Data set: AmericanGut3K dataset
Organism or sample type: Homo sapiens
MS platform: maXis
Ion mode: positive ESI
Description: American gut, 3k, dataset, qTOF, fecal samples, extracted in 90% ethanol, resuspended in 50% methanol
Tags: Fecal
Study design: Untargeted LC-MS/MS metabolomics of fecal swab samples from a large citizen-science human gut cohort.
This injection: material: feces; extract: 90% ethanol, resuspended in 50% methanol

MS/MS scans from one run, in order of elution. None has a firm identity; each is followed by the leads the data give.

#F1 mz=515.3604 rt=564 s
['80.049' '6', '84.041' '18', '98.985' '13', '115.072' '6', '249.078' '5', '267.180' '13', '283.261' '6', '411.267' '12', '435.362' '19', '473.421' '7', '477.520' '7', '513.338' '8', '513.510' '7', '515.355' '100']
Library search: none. Formula: undetermined. By mass alone: 80.049 C5H6N+.

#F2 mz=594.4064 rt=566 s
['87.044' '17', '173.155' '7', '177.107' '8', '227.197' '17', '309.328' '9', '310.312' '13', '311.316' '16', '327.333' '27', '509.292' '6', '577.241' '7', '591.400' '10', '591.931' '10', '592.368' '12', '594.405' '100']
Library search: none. Formula: undetermined. By mass alone: 87.044 C4H7O2+.

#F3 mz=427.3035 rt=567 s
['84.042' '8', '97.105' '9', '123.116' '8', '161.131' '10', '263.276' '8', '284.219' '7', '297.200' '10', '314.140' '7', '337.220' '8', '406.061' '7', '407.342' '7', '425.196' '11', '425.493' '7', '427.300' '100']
Best ion formula, uncertain: C22H44NaO6+. This scan alone may not settle the call.

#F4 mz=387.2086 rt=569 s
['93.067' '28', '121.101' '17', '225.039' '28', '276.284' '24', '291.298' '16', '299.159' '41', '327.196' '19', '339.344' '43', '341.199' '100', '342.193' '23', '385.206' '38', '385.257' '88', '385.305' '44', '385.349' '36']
Best ion formula, uncertain: C22H31N2O2S+. This scan alone may not settle the call.

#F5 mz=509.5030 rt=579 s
['226.217' '7' [C14H28NO+], '253.262' '16' [C16H33N2+], '254.249' '56', '255.248' '10', '271.273' '11' [C16H35N2O+], '281.294' '9' [C18H37N2+], '282.279' '38' [C18H36NO+], '283.283' '4', '299.304' '17' [C18H39N2O+], '300.305' '7', '310.306' '6', '328.340' '4', '506.863' '4', '509.503' '100' [precursor]]
Best ion formula, uncertain: C32H65N2O2+. This scan alone may not settle the call.
Possible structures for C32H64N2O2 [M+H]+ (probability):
N-[2-(tetradecanoylamino)ethyl]hexadecanamide, CCCCCCCCCCCCCCCC(=O)NCCNC(=O)CCCCCCCCCCCCC: 9%
N-[4-(tetradecanoylamino)butyl]tetradecanamide, CCCCCCCCCCCCCC(=O)NCCCCNC(=O)CCCCCCCCCCCCC: 3%
none of these: 88%

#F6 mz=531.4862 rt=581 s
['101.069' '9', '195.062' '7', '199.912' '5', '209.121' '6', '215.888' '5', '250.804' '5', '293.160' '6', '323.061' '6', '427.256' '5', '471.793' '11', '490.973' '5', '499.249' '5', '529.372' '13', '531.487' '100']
Best ion formula, uncertain: C32H64N2NaO2+. This ion alone may not settle the call.

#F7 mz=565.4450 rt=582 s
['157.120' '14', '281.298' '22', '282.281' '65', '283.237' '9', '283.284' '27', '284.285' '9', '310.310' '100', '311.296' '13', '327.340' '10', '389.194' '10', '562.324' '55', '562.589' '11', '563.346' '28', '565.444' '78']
Best ion formula, uncertain: C32H62NaO6+. This ion alone may not settle the call. Much of the strong signal is not assigned to this ion.

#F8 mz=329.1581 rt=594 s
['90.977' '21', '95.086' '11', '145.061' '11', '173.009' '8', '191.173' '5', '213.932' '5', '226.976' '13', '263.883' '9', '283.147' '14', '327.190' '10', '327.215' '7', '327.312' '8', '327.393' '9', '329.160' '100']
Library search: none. Formula: undetermined. By mass alone: 173.009 C6H5O6+, 95.086 C7H11+.

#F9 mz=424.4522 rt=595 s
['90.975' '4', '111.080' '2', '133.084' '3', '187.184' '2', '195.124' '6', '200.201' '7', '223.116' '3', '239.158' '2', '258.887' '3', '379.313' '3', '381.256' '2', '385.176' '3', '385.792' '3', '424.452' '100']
Best ion formula, uncertain: C28H58NO+. This scan alone may not settle the call.

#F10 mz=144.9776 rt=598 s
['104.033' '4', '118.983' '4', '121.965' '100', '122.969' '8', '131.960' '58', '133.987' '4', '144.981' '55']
Reads as inorganic or metal-containing ion.

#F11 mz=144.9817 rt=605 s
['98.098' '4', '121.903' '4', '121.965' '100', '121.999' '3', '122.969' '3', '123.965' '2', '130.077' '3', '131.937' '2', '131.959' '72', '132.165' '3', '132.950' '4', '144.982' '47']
Reads as inorganic or metal-containing ion.

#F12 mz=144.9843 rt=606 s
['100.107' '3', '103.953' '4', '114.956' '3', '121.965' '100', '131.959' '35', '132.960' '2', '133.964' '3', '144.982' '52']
Reads as inorganic or metal-containing ion. This scan alone may not settle the call.

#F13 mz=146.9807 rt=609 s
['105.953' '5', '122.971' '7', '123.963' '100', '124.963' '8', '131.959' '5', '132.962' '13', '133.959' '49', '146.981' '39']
Reads as inorganic or metal-containing ion.

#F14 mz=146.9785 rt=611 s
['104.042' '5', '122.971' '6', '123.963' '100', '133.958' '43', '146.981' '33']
Reads as inorganic or metal-containing ion.

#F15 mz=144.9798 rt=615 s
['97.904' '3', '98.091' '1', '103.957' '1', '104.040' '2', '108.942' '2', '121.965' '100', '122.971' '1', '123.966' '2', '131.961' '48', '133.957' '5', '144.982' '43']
Reads as inorganic or metal-containing ion.

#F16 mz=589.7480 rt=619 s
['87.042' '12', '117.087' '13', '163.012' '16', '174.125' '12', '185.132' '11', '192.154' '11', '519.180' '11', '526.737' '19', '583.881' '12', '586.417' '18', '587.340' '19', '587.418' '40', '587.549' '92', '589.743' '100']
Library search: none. Formula: undetermined.

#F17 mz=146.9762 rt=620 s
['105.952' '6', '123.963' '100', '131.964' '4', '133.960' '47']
Reads as inorganic or metal-containing ion. This scan alone may not settle the call.

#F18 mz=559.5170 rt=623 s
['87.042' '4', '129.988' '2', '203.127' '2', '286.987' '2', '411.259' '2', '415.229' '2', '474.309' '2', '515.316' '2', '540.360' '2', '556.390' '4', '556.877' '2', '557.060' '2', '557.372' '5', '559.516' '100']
Best ion formula, uncertain: C34H68N2NaO2+. This ion alone may not settle the call.

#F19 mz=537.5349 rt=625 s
['132.988' '1', '273.813' '2', '281.294' '21' [C18H37N2+], '282.279' '100' [C18H36NO+], '283.284' '20', '283.325' '2', '284.281' '1', '299.306' '20' [C18H39N2O+], '300.311' '3', '310.300' '1', '479.329' '1', '535.229' '2', '535.311' '2', '537.535' '61' [precursor]]
Tentatively N-[2-(hexadecanoylamino)ethyl]hexadecanamide, CCCCCCCCCCCCCCCC(=O)NCCNC(=O)CCCCCCCCCCCCCCC or a related isomer (C34H68N2O2, [M+H]+). Class: Fatty Acyls.
Possible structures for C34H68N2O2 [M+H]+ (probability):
N-[2-(hexadecanoylamino)ethyl]hexadecanamide, CCCCCCCCCCCCCCCC(=O)NCCNC(=O)CCCCCCCCCCCCCCC: 68%
none of these: 32%

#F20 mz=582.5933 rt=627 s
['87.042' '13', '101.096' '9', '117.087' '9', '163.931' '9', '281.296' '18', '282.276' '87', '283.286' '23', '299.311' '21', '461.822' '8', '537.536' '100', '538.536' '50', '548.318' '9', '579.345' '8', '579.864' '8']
Best ion formula, uncertain: C36H76N3O2+. This scan alone may not settle the call.
